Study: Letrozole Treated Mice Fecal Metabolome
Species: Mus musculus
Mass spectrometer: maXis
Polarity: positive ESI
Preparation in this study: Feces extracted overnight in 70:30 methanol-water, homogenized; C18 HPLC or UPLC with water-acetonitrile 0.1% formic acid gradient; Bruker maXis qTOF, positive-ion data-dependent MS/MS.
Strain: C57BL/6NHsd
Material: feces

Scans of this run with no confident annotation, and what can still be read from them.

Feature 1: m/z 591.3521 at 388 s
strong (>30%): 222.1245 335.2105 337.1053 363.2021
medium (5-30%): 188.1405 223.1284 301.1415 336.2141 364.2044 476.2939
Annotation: Ion formula probably C34H47N4O5+. Estimated probability 0.63.
Peaks:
  363.2021: C23H27N2O2+
  337.1053: C20H17O5+
  222.1245: C16H16N+
  188.1405: C13H18N+

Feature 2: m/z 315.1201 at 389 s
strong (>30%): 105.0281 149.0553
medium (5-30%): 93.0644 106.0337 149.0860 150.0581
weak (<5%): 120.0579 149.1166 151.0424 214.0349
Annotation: The ion is C18H19O5+. Much of the strong signal is not assigned to this ion.

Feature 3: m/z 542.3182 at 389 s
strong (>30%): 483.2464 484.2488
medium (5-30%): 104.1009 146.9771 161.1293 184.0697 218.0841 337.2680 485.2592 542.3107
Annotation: The ion is C26H50NNaO7P+.

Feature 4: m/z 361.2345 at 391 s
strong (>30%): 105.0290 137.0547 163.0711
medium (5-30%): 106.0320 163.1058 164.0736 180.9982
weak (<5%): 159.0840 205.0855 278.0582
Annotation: Ion formula probably C20H34NaO4+. Estimated probability 0.55.
Peaks:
  163.0711: C8H12NaO2+ (loss of C12H22O2)
  137.0547: C6H10NaO2+
  105.0290: C5H6NaO+

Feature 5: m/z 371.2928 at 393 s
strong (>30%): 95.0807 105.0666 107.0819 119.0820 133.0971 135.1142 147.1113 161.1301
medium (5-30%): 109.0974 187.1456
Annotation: The ion is C25H39O2+. A better scan would help confirm this. Much of the strong signal is not assigned to this ion.

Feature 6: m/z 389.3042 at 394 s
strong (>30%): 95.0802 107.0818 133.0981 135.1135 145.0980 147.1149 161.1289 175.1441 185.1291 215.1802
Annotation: The ion is C25H41O3+. A better scan would help confirm this. Much of the strong signal is not assigned to this ion.

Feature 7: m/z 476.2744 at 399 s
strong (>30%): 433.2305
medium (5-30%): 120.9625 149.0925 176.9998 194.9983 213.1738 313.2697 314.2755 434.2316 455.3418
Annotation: Tentatively the lipid LPE 16:0 (C21H44NO7P, [M+Na]+). Estimated probability 0.55.
Peaks:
  433.2305: C19H39NaO7P+ (loss of C2H5N)
  313.2697: C19H37O3+ (loss of C2H7NNaO4P)
  149.0925: C8H14NaO+

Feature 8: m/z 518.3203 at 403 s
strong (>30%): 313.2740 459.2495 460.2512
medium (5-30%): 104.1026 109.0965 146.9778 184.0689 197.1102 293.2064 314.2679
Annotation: The ion is C24H50NNaO7P+.
